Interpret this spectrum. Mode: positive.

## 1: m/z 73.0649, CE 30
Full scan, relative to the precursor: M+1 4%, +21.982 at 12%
55.0546 100 C4H7+ (H2O lost)
73.0649 25 C4H9O+ (precursor)
Interpretation: Tentative composition C4H9O+. Elutes at 14.3 min.
Chance of each structure for C4H8O [M+H]+: 2-methylpropanal, CC(C)C=O 0.14; Butanone, CCC(C)=O 0.08; Butanal, CCCC=O 0.04; none of these 0.74

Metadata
Species: Arabidopsis thaliana
Instrument: Thermo Q Exactive HF hybrid Orbitrap
Method: HILIC amide, positive mode
Material: plant tissue
Dataset: Arabidopsis Nit1 knockout metabolomics
Accession: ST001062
